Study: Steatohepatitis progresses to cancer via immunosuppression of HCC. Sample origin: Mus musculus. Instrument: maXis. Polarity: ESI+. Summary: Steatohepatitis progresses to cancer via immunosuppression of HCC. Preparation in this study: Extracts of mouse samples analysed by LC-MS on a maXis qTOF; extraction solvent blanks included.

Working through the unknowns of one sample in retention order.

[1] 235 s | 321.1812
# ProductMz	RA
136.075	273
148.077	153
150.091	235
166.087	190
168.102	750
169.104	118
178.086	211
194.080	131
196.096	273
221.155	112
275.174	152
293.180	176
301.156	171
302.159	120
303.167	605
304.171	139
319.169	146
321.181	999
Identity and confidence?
The ion is C17H25N2O4+. A better scan would help confirm this.

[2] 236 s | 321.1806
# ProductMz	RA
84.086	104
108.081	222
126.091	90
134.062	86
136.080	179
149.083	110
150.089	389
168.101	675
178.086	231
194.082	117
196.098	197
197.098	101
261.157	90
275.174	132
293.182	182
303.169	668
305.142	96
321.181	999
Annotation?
Best ion formula, uncertain: C17H25N2O4+. A better scan would help confirm this.

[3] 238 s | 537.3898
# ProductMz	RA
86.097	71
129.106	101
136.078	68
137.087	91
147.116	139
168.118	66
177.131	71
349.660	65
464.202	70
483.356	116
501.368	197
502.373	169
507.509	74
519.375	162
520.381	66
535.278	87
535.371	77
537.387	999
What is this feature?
Best ion formula, uncertain: C30H53N2O6+.

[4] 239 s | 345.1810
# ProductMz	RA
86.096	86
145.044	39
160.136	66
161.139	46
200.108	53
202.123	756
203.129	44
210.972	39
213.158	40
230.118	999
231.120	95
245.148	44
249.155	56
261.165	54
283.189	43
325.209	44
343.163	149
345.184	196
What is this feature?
C19H25N2O4+; most likely C19H24N2O4 as [M+H]+. No structure assigned. A better scan would help confirm this. Estimated probability 0.87.
Peak formulas, by exact mass: 86.096 C5H12N+; 202.123 C13H16NO+; 230.118 C14H16NO2+; 345.184 C19H25N2O4+ precursor

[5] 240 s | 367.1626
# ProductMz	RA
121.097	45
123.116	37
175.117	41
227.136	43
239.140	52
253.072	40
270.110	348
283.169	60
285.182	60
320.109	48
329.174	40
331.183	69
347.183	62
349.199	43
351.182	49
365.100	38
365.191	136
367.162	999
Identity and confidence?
Best ion formula, uncertain: C19H24N2NaO4+.

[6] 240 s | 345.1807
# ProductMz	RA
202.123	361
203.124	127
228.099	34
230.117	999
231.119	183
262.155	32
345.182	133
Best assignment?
C19H25N2O4+; most likely C19H24N2O4 as [M+H]+. No structure assigned. A better scan would help confirm this. Estimated probability 0.87.
Peak formulas, by exact mass: 202.123 C13H16NO+; 230.117 C14H16NO2+; 345.182 C19H25N2O4+ precursor

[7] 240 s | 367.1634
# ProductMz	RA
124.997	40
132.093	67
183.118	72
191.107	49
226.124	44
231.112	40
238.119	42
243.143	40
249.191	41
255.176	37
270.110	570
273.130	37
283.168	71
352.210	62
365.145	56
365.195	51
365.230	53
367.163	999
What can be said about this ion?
Best ion formula, uncertain: C19H24N2NaO4+. A better scan would help confirm this. Estimated probability 0.65.
Peak formulas, by exact mass: 124.997 C4HN2O3+; 132.093 C10H12+•; 191.107 C12H15O2+; 226.124 C15H16NO+; 231.112 C13H15N2O2+; 238.119 C14H17NNaO+; 255.176 C18H23O+; 270.110 C14H17NNaO3+; 367.163 C19H24N2NaO4+ precursor

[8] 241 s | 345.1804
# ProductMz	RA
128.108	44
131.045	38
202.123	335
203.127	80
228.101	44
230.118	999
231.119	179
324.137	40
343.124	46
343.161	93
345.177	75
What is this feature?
C19H25N2O4+; most likely C19H24N2O4 as [M+H]+. No structure assigned. A better scan would help confirm this. Estimated probability 0.87.
Peak formulas, by exact mass: 128.108 C7H14NO+; 202.123 C13H16NO+; 230.118 C14H16NO2+; 345.177 C19H25N2O4+ precursor

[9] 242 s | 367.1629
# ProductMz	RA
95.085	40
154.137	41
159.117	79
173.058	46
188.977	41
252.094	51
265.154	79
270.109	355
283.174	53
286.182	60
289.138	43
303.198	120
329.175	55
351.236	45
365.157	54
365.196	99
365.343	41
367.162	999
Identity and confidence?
Best ion formula, uncertain: C19H24N2NaO4+.

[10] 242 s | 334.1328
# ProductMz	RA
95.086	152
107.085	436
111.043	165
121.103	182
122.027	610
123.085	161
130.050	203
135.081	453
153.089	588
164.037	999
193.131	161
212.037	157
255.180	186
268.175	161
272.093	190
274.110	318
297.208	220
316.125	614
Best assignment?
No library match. Formula: undetermined. Fragments with one fitting formula: 135.081 C9H11O+, 130.050 C5H8NO3+, 107.085 C8H11+, 95.086 C7H11+.

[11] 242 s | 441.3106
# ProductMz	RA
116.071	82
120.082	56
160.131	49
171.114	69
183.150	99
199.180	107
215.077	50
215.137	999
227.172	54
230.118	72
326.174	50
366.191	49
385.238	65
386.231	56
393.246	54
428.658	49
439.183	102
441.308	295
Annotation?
Best ion formula, uncertain: C27H41N2O3+.

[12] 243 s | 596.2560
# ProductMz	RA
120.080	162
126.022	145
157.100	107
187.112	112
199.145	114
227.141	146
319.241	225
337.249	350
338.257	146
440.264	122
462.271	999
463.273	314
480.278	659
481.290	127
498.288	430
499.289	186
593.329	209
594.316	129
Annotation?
C26H46NO10S2+; most likely C26H45NO10S2 as [M+H]+. No structure assigned. Likely class: Steroids and steroid derivatives. Estimated probability 0.75.
Peak formulas, by exact mass: 120.080 C8H10N+; 126.022 C2H8NO3S+; 157.100 C12H13+; 187.112 C13H15O+; 319.241 C24H31+; 498.288 C26H44NO6S+
Ranked candidates for C26H45NO10S2 [M+H]+: 3-Sulfocholyltaurine, CC(CCC(=O)NCCS(=O)(=O)O)C1CCC2C3C(O)CC4CC(OS(=O)(=O)O)CCC4(C)C3CC(O)C12C, p=0.20; CC(CCC(=O)NCCS(=O)(=O)O)C1CCC2C3C(OS(=O)(=O)O)CC4CC(O)CCC4(C)C3CC(O)C12C, p=0.07; CC(CCC(=O)NCCS(=O)(=O)O)C1CCC2C3C(OS(=O)(=O)O)C(O)C4CC(O)CCC4(C)C3CCC12C, p=0.04; something else, p=0.69

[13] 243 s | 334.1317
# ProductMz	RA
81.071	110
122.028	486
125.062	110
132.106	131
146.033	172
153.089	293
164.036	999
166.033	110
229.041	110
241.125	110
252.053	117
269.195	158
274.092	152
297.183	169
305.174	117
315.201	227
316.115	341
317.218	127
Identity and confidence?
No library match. Formula: undetermined. Fragments with one fitting formula: 81.071 C6H9+.

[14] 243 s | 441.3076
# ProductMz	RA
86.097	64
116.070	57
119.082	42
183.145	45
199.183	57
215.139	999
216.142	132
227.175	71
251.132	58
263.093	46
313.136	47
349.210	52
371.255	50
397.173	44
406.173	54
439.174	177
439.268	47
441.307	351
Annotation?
Best ion formula, uncertain: C22H41N4O5+. Estimated probability 0.58.
Peak formulas, by exact mass: 86.097 C5H12N+; 116.070 C5H10NO2+; 119.082 C4H11N2O2+; 215.139 C10H19N2O3+; 227.175 C12H23N2O2+; 371.255 C19H35N2O5+; 441.307 C22H41N4O5+ precursor

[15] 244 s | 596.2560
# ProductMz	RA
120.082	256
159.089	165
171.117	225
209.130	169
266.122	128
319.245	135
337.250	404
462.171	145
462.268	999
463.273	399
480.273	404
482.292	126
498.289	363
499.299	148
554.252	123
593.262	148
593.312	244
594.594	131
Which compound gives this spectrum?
C26H46NO10S2+; most likely C26H45NO10S2 as [M+H]+. No structure assigned. Likely class: Steroids and steroid derivatives. Estimated probability 0.70.
Peak formulas, by exact mass: 171.117 C13H15+; 266.122 C14H20NO2S+; 319.245 C21H35S+; 498.289 C26H44NO6S+; 499.299 C26H45NO6S+•
Ranked candidates for C26H45NO10S2 [M+H]+: 3-Sulfocholyltaurine, CC(CCC(=O)NCCS(=O)(=O)O)C1CCC2C3C(O)CC4CC(OS(=O)(=O)O)CCC4(C)C3CC(O)C12C, p=0.19; CC(CCC(=O)NCCS(=O)(=O)O)C1CCC2C3C(OS(=O)(=O)O)CC4CC(O)CCC4(C)C3CC(O)C12C, p=0.08; CC(CCC(=O)NCCS(=O)(=O)O)C1CCC2C3C(OS(=O)(=O)O)C(O)C4CC(O)CCC4(C)C3CCC12C, p=0.03; something else, p=0.70

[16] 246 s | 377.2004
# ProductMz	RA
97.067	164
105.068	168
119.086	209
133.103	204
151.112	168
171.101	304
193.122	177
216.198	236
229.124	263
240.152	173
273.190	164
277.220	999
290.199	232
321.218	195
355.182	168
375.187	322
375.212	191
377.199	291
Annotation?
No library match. Formula: undetermined. Fragments with one fitting formula: 151.112 C10H15O+, 119.086 C9H11+.

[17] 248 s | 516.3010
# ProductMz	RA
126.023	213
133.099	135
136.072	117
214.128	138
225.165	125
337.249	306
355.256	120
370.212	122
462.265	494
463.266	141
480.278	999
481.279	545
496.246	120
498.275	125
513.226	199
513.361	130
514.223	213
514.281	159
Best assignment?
The ion is C26H46NO7S+. A better scan would help confirm this.

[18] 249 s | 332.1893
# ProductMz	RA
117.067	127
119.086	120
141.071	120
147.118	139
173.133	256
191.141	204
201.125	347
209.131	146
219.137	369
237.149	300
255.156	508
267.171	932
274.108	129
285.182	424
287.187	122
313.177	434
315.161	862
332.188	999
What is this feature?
Best ion formula, uncertain: C16H30NO4S+. A better scan would help confirm this.

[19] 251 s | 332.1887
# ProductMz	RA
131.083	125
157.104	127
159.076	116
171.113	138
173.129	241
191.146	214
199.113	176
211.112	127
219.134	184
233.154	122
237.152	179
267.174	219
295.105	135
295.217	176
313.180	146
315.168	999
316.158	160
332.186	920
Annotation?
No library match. Formula: undetermined.

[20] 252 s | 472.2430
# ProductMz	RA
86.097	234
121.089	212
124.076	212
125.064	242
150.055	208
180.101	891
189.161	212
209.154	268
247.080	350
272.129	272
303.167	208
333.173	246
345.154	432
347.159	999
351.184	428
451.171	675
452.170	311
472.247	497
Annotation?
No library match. Formula: undetermined. Fragments with one fitting formula: 124.076 C7H10NO+, 86.097 C5H12N+. Commonly read as 86.097 (leucine or isoleucine immonium), though other structures fit.

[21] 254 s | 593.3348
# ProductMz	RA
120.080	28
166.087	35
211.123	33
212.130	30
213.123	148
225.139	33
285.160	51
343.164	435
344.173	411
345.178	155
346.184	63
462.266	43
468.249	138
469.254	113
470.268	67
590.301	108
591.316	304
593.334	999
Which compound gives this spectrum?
C33H45N4O6+; most likely C33H44N4O6 as [M+H]+. No structure assigned. Likely class: Tetrapyrroles and derivatives. Estimated probability 0.83.
Peak formulas, by exact mass: 120.080 C8H10N+; 166.087 C9H12NO2+; 211.123 C14H15N2+; 213.123 C10H17N2O3+; 225.139 C15H17N2+; 285.160 C17H21N2O2+; 343.164 C19H23N2O4+; 344.173 C19H24N2O4+•; 462.266 C29H36NO4+; 468.249 C26H34N3O5+; 470.268 C31H36NO3+; 593.334 C33H45N4O6+ precursor
Ranked candidates for C33H44N4O6 [M+H]+: CCC1=C(C)C(=O)NC1CC1=NC(=Cc2[nH]c(CC3NC(=O)C(CC)C3C)c(C)c2CCC(=O)O)C(CCC(=O)O)=C1C (in silico), p=0.12; CCC=C(C)C(Cc1[nH]c(C=C2N=C(CC3NC(=O)C(C)=C3CC)C(C)=C2CCC(=O)O)c(CCC(=O)O)c1C)NC=O, p=0.04; something else, p=0.84

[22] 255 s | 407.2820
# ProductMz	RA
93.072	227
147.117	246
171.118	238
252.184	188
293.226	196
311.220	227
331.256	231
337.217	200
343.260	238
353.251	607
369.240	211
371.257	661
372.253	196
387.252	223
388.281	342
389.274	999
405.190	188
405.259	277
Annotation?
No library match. Formula: undetermined. Mass differences fit 3 H2O to 353.251. Fragments with one fitting formula: 147.117 C11H15+.

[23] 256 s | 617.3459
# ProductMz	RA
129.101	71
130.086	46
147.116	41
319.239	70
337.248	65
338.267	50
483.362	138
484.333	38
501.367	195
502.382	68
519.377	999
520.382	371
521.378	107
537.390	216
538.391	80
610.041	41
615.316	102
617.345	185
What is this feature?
C30H53N2O9S+; most likely C30H52N2O9S as [M+H]+. No structure assigned.

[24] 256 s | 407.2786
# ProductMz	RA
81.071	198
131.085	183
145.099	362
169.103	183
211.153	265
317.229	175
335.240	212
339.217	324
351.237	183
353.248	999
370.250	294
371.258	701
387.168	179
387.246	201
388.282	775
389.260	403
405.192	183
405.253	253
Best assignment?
C24H39O5+; most likely C24H38O5 as [M+H]+. No structure assigned.

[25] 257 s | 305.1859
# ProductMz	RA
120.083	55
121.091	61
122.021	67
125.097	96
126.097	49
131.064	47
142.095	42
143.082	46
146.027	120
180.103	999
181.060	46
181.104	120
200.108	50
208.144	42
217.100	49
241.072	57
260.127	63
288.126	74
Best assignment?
Best ion formula, uncertain: C17H25N2O3+.
